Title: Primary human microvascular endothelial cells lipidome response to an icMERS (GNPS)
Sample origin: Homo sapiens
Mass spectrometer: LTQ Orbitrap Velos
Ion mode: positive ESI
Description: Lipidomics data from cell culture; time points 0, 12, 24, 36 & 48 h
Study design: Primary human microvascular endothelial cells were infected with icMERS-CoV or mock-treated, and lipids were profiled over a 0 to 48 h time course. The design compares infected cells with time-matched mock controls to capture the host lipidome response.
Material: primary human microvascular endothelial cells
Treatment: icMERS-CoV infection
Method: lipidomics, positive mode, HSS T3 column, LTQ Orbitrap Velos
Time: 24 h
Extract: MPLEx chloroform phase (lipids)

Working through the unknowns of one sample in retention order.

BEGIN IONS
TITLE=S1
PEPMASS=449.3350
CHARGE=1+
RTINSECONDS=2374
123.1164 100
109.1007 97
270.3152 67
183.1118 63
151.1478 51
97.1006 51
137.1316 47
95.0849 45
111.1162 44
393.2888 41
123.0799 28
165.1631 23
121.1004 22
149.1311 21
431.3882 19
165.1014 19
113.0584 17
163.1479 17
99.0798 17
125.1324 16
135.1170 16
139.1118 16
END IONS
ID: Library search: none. Candidate ion formulas, none certain: C26H45N2O4+ 0.77. The first would be C26H44N2O4 as [M+H]+. If C26H45N2O4+: main product ions: 270.3152 C18H40N+, 183.1118 C9H15N2O2+, 165.1631 C12H21+, 165.1014 C9H13N2O+, 163.1479 C12H19+, 151.1478 C11H19+, 149.1311 C11H17+, 139.1118 C9H15O+, 137.1316 C10H17+, 135.1170 C10H15+, 125.1324 C9H17+, 123.1164 C9H15+, 123.0799 C8H11O+, 121.1004 C9H13+, 113.0584 C6H9O2+, 111.1162 C8H15+, 109.1007 C8H13+, 99.0798 C6H11O+, 97.1006 C7H13+, 95.0849 C7H11+.

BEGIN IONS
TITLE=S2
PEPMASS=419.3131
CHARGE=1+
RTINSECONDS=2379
149.0228 100 C8H5O3+
149.0595 11 C9H9O2+
123.1163 8 C9H15+
109.1003 5 C8H13+
END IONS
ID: [M+H]+ of C26H42O4; a weak lead is Diisononyl phthalate, CC(C)CCCCCCOC(=O)c1ccccc1C(=O)OCCCCCCC(C)C or something close to it. Class: Benzene and substituted derivatives.
Chance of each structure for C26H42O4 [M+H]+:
  Diisononyl phthalate, CC(C)CCCCCCOC(=O)c1ccccc1C(=O)OCCCCCCC(C)C 0.59
  Octyl decyl phthalate, CCCCCCCCCCOC(=O)c1ccccc1C(=O)OCCCCCCCC 0.03
  Dinonyl phthalate, CCCCCCCCCOC(=O)c1ccccc1C(=O)OCCCCCCCCC 0.03
  other 0.35

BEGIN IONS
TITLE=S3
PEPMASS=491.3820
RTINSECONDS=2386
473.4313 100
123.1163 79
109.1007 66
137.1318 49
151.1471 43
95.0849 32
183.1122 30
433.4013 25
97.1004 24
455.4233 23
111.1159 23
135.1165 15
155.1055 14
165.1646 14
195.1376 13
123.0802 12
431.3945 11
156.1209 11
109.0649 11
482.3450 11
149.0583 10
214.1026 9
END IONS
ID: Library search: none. Formula: undetermined. Small ions: 151.1471 C11H19+, 137.1318 C10H17+, 135.1165 C10H15+, 123.1163 C9H15+, 123.0802 C8H11O+, 111.1159 C8H15+, 109.1007 C8H13+, 109.0649 C7H9O+, 97.1004 C7H13+, 95.0849 C7H11+.

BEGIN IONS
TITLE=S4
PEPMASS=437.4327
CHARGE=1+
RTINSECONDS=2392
109.1007 100 C8H13+
123.1164 74 C9H15+
111.1163 62 C8H15+
97.1006 61 C7H13+
151.1476 57 C11H19+
95.0849 51 C7H11+
137.1321 44 C10H17+
125.1320 19 C9H17+
381.2903 18
149.1319 17 C11H17+
165.1632 14 C12H21+
127.1113 14 C8H15O+
191.1788 14 C14H23+
138.1273 9
121.1007 8 C9H13+
193.1945 8 C14H25+
98.0958 8
114.0908 7
135.1164 6 C10H15+
179.1788 6 C13H23+
163.1476 6 C12H19+
153.1379 6
END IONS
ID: Ion C29H57O2+, likely [M+H]+ of C29H56O2; structure open.

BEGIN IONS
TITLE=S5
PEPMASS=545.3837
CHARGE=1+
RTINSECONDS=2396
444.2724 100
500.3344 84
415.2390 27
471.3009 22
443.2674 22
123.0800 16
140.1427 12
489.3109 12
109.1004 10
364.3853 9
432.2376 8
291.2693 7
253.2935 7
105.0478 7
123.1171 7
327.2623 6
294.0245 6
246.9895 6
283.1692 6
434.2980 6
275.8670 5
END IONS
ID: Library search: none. Formula: undetermined. Small ions: 140.1427 C9H18N+, 123.0800 C8H11O+, 109.1004 C8H13+.

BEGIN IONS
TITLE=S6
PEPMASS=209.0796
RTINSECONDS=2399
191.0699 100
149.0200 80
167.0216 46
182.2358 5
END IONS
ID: Ion C11H13O4+, likely [M+H]+ of C11H12O4; structure open.

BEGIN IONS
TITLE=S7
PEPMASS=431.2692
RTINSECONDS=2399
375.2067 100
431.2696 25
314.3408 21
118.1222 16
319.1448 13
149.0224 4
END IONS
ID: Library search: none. Formula: undetermined. Losses from the precursor: C4H8 to 375.2067. Small ions: 118.1222 C6H16NO+.

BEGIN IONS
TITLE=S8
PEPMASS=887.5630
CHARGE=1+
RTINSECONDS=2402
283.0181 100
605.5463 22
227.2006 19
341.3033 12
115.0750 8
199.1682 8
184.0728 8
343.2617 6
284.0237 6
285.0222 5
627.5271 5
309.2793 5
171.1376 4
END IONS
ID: Tentative composition C47H84O13P+. This scan alone may not settle the call.

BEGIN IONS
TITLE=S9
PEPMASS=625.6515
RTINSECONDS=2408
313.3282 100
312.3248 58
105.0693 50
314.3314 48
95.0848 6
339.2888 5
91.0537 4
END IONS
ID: Possibly a dimer of the ion at 313.3282. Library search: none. Formula: undetermined. Small ions: 105.0693 C8H9+, 95.0848 C7H11+.

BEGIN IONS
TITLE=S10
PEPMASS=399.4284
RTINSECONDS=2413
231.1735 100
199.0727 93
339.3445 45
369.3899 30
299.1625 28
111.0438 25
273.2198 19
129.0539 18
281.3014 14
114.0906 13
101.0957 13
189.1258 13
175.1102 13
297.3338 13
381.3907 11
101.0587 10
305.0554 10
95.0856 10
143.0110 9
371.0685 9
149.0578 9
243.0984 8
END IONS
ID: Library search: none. Formula: undetermined. Small ions: 129.0539 C6H9O3+, 114.0906 C6H12NO+, 111.0438 C6H7O2+, 101.0957 C6H13O+, 95.0856 C7H11+.

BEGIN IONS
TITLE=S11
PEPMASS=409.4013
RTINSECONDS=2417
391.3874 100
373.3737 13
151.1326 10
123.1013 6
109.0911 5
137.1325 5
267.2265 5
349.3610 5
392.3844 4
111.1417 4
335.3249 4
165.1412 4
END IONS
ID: Ion formula C27H53O2+; adduct and structure open. This scan alone may not settle the call.

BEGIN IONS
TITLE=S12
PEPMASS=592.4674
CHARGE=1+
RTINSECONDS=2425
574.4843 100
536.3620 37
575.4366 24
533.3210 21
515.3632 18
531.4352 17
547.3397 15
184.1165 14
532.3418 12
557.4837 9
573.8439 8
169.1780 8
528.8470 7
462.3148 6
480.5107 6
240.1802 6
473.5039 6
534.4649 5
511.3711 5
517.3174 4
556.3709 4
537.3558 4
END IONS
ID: Ion formula C32H67NO6P+; adduct and structure open. This scan alone may not settle the call.

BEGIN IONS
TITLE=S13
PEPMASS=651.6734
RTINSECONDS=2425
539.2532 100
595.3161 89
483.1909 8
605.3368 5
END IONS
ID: Ion formula C42H87N2O2+; adduct and structure open. This scan alone may not settle the call. Much of the strong signal is not assigned to this ion.

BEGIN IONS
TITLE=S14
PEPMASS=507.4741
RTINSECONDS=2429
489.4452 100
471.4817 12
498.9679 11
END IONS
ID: Ion formula C33H63O3+; adduct and structure open. This scan alone may not settle the call. Much of the strong signal is not assigned to this ion.

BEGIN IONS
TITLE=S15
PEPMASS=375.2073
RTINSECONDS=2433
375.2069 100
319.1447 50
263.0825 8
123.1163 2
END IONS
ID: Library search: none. Candidate ion formulas, none certain: C22H32O3P+ 0.09. Losses from the precursor: C4H8 to 319.1447.
